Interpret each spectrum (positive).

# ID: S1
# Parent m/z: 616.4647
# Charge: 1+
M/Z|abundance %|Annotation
81.0705|6|C6H9+
83.0860|6|C6H11+
93.0703|6|C7H9+
97.1016|12|C7H13+
99.0808|7|C6H11O+
107.0857|8|C8H11+
115.0756|16|C6H11O2+
117.0913|100|C6H13O2+
118.0944|7|
125.0963|26|
139.0754|15|C8H11O2+
149.0961|8|C10H13O+
167.0702|10|C9H11O3+
175.1328|46|C9H19O3+
189.1121|17|C9H17O4+
227.1275|38|C12H19O4+
233.1746|16|C12H25O4+
245.1380|8|C12H21O5+
397.2216|7|
411.1978|8|
415.2328|10|
447.3462|6|
Annotation: [M+NH4]+ of C30H62O11; probably PPG (10), CC(O)COC(C)COC(C)COC(C)COC(C)COC(C)COC(C)COC(C)COC(C)COC(C)CO or a near isomer. Class: Organooxygen compounds. A better scan would help confirm this. (p = 0.82). Eluted at 4.5 min.
Possible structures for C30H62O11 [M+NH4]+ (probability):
  PPG (10), CC(O)COC(C)COC(C)COC(C)COC(C)COC(C)COC(C)COC(C)COC(C)COC(C)CO (0.38)
  CC(O)COC(C)COC(C)COC(C)COC(C)COCC(C)OCC(C)OCC(C)OCC(C)OCC(C)O (0.04)
  not listed (0.58)

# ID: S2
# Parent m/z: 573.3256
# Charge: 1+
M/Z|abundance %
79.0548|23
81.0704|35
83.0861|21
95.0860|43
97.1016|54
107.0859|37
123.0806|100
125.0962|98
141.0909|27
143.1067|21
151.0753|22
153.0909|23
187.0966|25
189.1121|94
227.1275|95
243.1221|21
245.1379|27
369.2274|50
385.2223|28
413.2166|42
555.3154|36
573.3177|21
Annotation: Mass differences fit H2O to 555.3154. Ranked ion formulas (unconfirmed): C29H49O11+ 0.67; C27H50NaO11+ 0.11. Assuming C29H49O11+: fragment formulas: 555.3154 C29H47O10+, 413.2166 C21H33O8+, 385.2223 C20H33O7+, 369.2274 C20H33O6+, 245.1379 C12H21O5+, 243.1221 C12H19O5+, 227.1275 C12H19O4+, 189.1121 C9H17O4+, 187.0966 C9H15O4+, 153.0909 C9H13O2+, 151.0753 C9H11O2+, 143.1067 C8H15O2+, 141.0909 C8H13O2+, 107.0859 C8H11+, 97.1016 C7H13+, 95.0860 C7H11+, 83.0861 C6H11+, 81.0704 C6H9+, 79.0548 C6H7+. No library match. Eluted at 4.7 min.

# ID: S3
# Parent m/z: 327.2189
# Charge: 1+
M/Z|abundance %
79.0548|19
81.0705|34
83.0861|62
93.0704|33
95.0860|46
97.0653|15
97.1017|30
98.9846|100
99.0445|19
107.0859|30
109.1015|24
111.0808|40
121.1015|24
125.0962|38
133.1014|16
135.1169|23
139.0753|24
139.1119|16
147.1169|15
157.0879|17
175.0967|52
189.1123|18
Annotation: Low-mass fragments fit 147.1169 C11H15+, 135.1169 C10H15+, 133.1014 C10H13+, 121.1015 C9H13+, 111.0808 C7H11O+, 109.1015 C8H13+, 107.0859 C8H11+, 99.0445 C5H7O2+, 97.1017 C7H13+, 97.0653 C6H9O+, 95.0860 C7H11+, 93.0704 C7H9+, 83.0861 C6H11+, 81.0705 C6H9+, 79.0548 C6H7+. No formula scored well. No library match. Eluted at 4.8 min.

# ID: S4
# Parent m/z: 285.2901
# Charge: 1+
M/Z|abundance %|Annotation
81.0705|2|
83.0862|2|
86.0970|2|
95.0860|3|
97.1016|1|
107.0859|1|
109.1015|2|
127.1117|2|
183.1742|2|
240.2320|100|C15H30NO+ (loss of C2H7N)
241.2353|20|
242.2379|1|
285.2898|63|C17H37N2O+ (precursor)
Annotation: [M+H]+ of C17H36N2O; probably N-[3-(Dimethylamino)propyl]dodecanamide, CCCCCCCCCCCC(=O)NCCCN(C)C or a near isomer. (p = 0.90). Eluted at 4.5 min.
Possible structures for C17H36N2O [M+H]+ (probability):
  N-[3-(Dimethylamino)propyl]dodecanamide, CCCCCCCCCCCC(=O)NCCCN(C)C (0.90)
  not listed (0.10)

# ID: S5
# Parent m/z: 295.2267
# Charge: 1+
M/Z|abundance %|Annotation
81.0705|95|C6H9+
83.0861|35|C6H11+
93.0704|62|C7H9+
95.0860|95|C7H11+
99.0444|34|C5H7O2+
99.0809|59|C6H11O+
107.0858|61|C8H11+
109.1015|57|C8H13+
111.0807|41|C7H11O+
119.0858|35|C9H11+
121.1014|64|C9H13+
123.0805|38|
125.0963|75|
133.0649|63|C9H9O+
133.1012|39|C10H13+
135.1169|45|C10H15+
147.1169|35|C11H15+
149.1326|37|C11H17+
151.1117|39|C10H15O+
167.1064|35|C10H15O2+
209.1170|70|C12H17O3+ (loss of C6H14)
277.2204|100|
Annotation: Ion formula C18H31O3+; adduct and structure open. (p = 1.00). Eluted at 4.4 min.

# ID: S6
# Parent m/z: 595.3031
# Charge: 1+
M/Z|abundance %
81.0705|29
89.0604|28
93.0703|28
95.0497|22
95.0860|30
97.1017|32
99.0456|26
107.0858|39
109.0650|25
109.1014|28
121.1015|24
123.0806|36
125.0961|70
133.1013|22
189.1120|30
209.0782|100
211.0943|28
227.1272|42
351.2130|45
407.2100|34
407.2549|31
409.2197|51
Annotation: Low-mass fragments fit 133.1013 C10H13+, 121.1015 C9H13+, 109.1014 C8H13+, 109.0650 C7H9O+, 107.0858 C8H11+, 97.1017 C7H13+, 95.0860 C7H11+, 95.0497 C6H7O+, 93.0703 C7H9+, 89.0604 C4H9O2+, 81.0705 C6H9+. Commonly read as 89.0604 (polyethylene glycol unit), though other structures fit. No formula scored well. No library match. Eluted at 4.7 min.

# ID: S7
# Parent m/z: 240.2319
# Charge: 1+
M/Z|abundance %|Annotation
81.0705|7|C6H9+
83.0862|3|C6H11+
85.0661|3|
85.1024|3|
91.0548|5|C7H7+
93.0704|4|C7H9+
95.0860|10|C7H11+
97.0661|2|
98.0605|13|C5H8NO+
99.0444|4|
99.0817|3|
107.0859|6|C8H11+
109.1014|7|C8H13+
111.0819|3|
121.1012|4|C9H13+
123.0806|3|
123.1168|4|C9H15+
125.0978|3|
183.1742|4|C12H23O+ (loss of C3H7N)
223.1363|3|
223.1721|3|
240.2320|100|C15H30NO+ (precursor)
Annotation: Ion formula probably C15H30NO+. May be an in-source fragment. (p = 0.77). Eluted at 4.5 min.

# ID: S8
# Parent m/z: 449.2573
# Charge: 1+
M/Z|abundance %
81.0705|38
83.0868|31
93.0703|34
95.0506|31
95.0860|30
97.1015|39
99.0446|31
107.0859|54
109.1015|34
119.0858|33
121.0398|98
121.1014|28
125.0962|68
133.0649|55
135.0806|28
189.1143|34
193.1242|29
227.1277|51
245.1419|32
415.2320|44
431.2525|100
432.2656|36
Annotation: Low-mass fragments fit 121.1014 C9H13+, 119.0858 C9H11+, 109.1015 C8H13+, 107.0859 C8H11+, 99.0446 C5H7O2+, 97.1015 C7H13+, 95.0860 C7H11+, 93.0703 C7H9+, 81.0705 C6H9+. No formula scored well. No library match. Eluted at 4.6 min.

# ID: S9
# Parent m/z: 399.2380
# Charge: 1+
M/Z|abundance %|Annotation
81.0705|26|C6H9+
83.0861|31|C6H11+
89.0602|11|C4H9O2+
93.0704|16|C7H9+
95.0860|23|C7H11+
97.1016|67|C7H13+
99.0445|16|C5H7O2+
107.0859|30|C8H11+
109.1015|100|C8H13+
111.0808|17|C7H11O+
119.0857|15|C9H11+
125.0963|92|
135.0806|11|C9H11O+
137.0960|11|C9H13O+
153.0911|12|C9H13O2+
155.1067|15|C9H15O2+
171.1038|14|
173.1176|20|C9H17O3+
189.1121|62|C9H17O4+
227.1275|48|C12H19O4+
254.2476|55|
399.2383|83|C21H35O7+ (precursor)
Annotation: C21H35O7+; most likely C21H34O7 as [M+H]+. No structure assigned. (p = 0.71). Eluted at 4.4 min.

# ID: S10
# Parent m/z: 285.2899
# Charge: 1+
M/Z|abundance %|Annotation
86.0969|2|
95.0860|1|
109.1015|1|
183.1743|2|
240.2319|100|C15H30NO+ (loss of C2H7N)
241.2352|20|
242.2380|1|
285.2897|61|C17H37N2O+ (precursor)
Annotation: [M+H]+ of C17H36N2O; probably N-[3-(Dimethylamino)propyl]dodecanamide, CCCCCCCCCCCC(=O)NCCCN(C)C or a near isomer. Class: Fatty Acyls. (p = 0.90). Eluted at 4.4 min.
Possible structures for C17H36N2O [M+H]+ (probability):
  N-[3-(Dimethylamino)propyl]dodecanamide, CCCCCCCCCCCC(=O)NCCCN(C)C (0.90)
  not listed (0.10)

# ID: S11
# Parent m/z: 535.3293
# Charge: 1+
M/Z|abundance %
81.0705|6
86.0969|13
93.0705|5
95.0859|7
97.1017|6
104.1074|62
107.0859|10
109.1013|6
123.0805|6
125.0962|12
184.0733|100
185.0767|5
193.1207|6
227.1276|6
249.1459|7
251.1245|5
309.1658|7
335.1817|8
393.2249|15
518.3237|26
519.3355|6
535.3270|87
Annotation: Low-mass fragments fit 109.1013 C8H13+, 107.0859 C8H11+, 104.1074 C5H14NO+, 97.1017 C7H13+, 95.0859 C7H11+, 93.0705 C7H9+, 86.0969 C5H12N+, 81.0705 C6H9+. Commonly read as 104.1074 (choline), though other structures fit. No formula scored well. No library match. Eluted at 4.4 min.

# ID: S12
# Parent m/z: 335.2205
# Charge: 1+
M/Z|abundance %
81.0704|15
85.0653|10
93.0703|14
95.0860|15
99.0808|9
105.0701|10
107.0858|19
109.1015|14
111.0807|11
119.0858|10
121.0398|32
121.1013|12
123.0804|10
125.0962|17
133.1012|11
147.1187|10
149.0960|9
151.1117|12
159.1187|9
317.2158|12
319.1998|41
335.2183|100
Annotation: Low-mass fragments fit 133.1012 C10H13+, 121.1013 C9H13+, 119.0858 C9H11+, 111.0807 C7H11O+, 109.1015 C8H13+, 107.0858 C8H11+, 105.0701 C8H9+, 99.0808 C6H11O+, 95.0860 C7H11+, 93.0703 C7H9+, 85.0653 C5H9O+, 81.0704 C6H9+. No formula scored well. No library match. Eluted at 4.6 min.

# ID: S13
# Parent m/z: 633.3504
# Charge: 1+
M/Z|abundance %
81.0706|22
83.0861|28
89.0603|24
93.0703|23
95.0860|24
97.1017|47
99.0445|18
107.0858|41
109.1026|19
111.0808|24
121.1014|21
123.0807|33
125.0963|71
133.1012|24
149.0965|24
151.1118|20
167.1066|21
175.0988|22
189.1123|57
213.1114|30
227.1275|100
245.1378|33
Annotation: Low-mass fragments fit 149.0965 C10H13O+, 133.1012 C10H13+, 121.1014 C9H13+, 111.0808 C7H11O+, 107.0858 C8H11+, 99.0445 C5H7O2+, 97.1017 C7H13+, 95.0860 C7H11+, 93.0703 C7H9+, 89.0603 C4H9O2+, 83.0861 C6H11+, 81.0706 C6H9+. Commonly read as 89.0603 (polyethylene glycol unit), though other structures fit. Ranked ion formulas (unconfirmed): C31H53O13+ 0.21. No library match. Eluted at 4.6 min.

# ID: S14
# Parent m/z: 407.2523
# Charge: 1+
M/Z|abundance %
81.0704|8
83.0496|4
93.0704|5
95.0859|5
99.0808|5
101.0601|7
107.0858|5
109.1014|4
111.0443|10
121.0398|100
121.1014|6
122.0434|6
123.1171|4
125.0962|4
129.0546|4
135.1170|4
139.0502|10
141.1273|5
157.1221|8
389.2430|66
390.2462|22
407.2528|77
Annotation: Mass differences fit H2O to 389.2430. Ranked ion formulas (unconfirmed): C22H35N2O5+ 0.62. If right, neutral C22H34N2O5, [M+H]+. Assuming C22H35N2O5+: fragments: 389.2430 C22H33N2O4+, 157.1221 C9H17O2+, 141.1273 C9H17O+, 139.0502 C6H7N2O2+, 129.0546 C6H9O3+, 121.1014 C9H13+, 121.0398 C6H5N2O+, 111.0443 C6H7O2+, 109.1014 C8H13+, 107.0858 C8H11+, 101.0601 C5H9O2+, 99.0808 C6H11O+, 95.0859 C7H11+, 93.0704 C7H9+, 83.0496 C5H7O+, 81.0704 C6H9+. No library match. Eluted at 4.6 min.

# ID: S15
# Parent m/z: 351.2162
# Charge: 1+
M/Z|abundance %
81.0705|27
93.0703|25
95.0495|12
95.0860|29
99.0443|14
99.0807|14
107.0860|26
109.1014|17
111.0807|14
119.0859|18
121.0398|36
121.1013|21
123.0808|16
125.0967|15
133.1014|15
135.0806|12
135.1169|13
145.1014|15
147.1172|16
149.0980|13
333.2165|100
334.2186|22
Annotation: Low-mass fragments fit 147.1172 C11H15+, 145.1014 C11H13+, 135.1169 C10H15+, 133.1014 C10H13+, 121.1013 C9H13+, 119.0859 C9H11+, 111.0807 C7H11O+, 109.1014 C8H13+, 107.0860 C8H11+, 99.0807 C6H11O+, 99.0443 C5H7O2+, 95.0860 C7H11+, 95.0495 C6H7O+, 93.0703 C7H9+, 81.0705 C6H9+. No formula scored well. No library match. Eluted at 4.7 min.

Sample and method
Listed for the study as a whole: Homo sapiens, environmental samples
Acquired on: Orbitrap (Q-Exactive)
Preparation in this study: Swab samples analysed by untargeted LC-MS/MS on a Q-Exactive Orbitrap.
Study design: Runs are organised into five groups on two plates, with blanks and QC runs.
Material: swab
